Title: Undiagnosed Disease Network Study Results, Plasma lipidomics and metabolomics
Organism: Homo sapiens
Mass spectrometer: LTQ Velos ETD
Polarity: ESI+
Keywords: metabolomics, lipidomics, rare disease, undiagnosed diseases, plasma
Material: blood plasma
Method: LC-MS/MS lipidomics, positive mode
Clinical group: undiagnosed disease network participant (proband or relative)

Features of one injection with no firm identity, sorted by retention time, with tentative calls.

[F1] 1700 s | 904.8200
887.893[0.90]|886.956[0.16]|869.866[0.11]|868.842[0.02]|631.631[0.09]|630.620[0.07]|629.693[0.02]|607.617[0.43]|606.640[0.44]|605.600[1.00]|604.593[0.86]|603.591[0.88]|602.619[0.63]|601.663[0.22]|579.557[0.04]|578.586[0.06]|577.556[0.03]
Ion formula probably C57H108NO6+. What was isolated is the M+2 isotope of that ion.

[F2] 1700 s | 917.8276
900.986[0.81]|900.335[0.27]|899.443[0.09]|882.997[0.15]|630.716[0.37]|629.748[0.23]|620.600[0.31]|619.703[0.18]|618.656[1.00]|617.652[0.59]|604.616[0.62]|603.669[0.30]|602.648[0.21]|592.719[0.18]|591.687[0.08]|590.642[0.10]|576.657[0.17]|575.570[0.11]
Ion formula probably C57H109N2O6+. Another ion of the same compound would help confirm this.

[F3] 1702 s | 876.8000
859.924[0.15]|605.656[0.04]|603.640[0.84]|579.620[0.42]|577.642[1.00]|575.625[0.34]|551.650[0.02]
Ion formula probably C55H106NO6+. This scan alone may not settle the call.

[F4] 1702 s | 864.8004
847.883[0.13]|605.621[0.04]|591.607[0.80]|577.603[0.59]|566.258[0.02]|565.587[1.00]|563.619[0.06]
The ion is C54H106NO6+. This scan alone may not settle the call.

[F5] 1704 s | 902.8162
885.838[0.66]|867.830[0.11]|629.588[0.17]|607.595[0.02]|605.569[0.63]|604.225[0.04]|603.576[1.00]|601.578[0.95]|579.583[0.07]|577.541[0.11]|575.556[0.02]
The ion is C57H108NO6+. This scan alone may not settle the call.

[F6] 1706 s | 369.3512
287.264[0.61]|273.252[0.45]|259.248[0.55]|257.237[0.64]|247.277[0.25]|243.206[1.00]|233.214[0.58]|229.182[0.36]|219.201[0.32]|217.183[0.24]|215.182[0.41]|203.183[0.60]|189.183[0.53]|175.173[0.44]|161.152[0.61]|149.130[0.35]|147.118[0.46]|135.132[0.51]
Ion formula probably C27H45+. This scan alone may not settle the call. Some main peaks are unassigned, so the spectrum may be mixed.

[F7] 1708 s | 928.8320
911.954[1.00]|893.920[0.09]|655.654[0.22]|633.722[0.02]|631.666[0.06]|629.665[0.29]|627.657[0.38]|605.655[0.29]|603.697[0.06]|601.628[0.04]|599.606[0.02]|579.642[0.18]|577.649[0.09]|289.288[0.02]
Ion formula probably C59H110NO6+.

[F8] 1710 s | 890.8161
873.872[0.16]|617.593[0.18]|605.571[0.08]|603.575[0.50]|593.555[0.06]|591.559[1.00]|589.626[0.11]|577.553[0.16] C38H73O3+
Ion formula probably C56H108NO6+. This scan alone may not settle the call. (p = 0.83)

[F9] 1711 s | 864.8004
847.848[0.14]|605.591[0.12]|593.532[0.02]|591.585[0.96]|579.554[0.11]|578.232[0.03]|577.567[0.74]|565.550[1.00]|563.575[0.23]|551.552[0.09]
Ion formula probably C54H106NO6+. This scan alone may not settle the call.

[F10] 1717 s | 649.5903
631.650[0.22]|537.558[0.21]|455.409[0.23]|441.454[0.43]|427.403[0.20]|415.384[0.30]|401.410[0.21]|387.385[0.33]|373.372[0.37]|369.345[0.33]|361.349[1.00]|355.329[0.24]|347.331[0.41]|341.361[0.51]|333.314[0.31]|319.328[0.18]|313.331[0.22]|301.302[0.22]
Ion formula probably C45H77O2+. This scan alone may not settle the call.

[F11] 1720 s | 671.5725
671.575[0.78] precursor|369.352[0.16] C27H45+|303.230[1.00] C18H32NaO2+|175.148[0.03]|161.133[0.06] C12H17+|149.132[0.03]|147.117[0.07] C11H15+|135.117[0.04] C10H15+|109.101[0.03]|95.085[0.03]
Tentatively the lipid CE 18:2 (C45H76O2, [M+Na]+). (p = 0.58)

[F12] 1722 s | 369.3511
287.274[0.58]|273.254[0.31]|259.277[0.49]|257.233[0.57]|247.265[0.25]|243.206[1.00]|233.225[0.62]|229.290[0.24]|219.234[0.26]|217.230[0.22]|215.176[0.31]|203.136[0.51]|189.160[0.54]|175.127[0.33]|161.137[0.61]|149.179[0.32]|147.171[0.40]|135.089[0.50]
Ion formula probably C27H45+. This scan alone may not settle the call. Some main peaks are unassigned, so the spectrum may be mixed.

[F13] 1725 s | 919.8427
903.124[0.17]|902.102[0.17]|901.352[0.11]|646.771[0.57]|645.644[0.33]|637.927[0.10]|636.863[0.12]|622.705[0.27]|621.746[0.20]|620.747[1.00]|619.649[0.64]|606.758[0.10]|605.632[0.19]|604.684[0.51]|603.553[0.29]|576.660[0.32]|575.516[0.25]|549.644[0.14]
Ion formula probably C57H111N2O6+. Another ion of the same compound would help confirm this.

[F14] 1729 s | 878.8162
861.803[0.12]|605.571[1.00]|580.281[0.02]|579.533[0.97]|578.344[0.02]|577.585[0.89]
The ion is C55H108NO6+. This scan alone may not settle the call.

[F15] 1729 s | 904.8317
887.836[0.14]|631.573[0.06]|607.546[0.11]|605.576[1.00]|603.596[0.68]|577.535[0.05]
The ion is C57H110NO6+. This scan alone may not settle the call. (p = 0.93)

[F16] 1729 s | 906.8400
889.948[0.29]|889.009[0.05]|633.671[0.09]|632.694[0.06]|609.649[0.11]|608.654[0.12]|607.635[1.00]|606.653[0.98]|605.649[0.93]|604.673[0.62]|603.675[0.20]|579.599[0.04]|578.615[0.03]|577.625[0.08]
Ion formula probably C57H110NO6+. What was isolated is the M+2 isotope of that ion.

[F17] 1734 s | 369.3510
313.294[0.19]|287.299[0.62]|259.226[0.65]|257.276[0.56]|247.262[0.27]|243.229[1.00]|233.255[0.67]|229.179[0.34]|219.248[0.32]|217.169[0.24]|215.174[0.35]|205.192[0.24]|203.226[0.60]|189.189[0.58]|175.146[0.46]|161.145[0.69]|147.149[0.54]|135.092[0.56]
The ion is C27H45+. This scan alone may not settle the call. Some main peaks are unassigned, so the spectrum may be mixed.

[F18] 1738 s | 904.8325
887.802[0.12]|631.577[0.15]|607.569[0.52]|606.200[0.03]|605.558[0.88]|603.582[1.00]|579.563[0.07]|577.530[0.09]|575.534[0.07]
Ion formula probably C57H110NO6+.

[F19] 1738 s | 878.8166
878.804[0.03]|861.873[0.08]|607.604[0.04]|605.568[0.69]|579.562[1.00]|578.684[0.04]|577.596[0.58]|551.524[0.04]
Ion formula probably C55H108NO6+. This scan alone may not settle the call.

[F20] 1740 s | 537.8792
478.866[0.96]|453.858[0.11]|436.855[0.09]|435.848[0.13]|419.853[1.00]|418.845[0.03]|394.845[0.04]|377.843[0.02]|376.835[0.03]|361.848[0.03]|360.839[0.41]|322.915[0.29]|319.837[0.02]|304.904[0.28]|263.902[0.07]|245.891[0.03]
Reads as inorganic or metal-containing ion. (p = 0.80)

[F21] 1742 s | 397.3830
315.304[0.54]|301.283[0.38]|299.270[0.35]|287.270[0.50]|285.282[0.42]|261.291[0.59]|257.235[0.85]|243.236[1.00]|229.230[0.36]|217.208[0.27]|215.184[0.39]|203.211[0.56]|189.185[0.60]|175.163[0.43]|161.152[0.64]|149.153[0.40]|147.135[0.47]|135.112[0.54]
Ion formula probably C29H49+. This scan alone may not settle the call. Some main peaks are unassigned, so the spectrum may be mixed.

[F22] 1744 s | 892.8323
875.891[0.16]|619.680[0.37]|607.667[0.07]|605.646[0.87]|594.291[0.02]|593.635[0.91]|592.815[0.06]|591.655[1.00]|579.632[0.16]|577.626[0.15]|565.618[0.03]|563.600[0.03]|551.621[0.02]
Ion formula probably C56H110NO6+. This scan alone may not settle the call.

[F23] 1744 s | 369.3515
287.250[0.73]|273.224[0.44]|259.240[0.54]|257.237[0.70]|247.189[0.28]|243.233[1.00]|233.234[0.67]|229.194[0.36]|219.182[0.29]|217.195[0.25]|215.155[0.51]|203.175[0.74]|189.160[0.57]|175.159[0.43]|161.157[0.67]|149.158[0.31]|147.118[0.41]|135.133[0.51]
Ion formula probably C27H45+. This scan alone may not settle the call. Some main peaks are unassigned, so the spectrum may be mixed.

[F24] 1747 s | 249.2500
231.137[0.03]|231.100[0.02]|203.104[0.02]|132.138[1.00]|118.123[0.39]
No confident match or formula.

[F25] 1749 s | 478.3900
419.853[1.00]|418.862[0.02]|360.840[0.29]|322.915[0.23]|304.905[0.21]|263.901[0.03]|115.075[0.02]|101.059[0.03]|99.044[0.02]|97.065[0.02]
Ion formula probably C29H52NO4+. This scan alone may not settle the call. Some main peaks are unassigned, so the spectrum may be mixed.
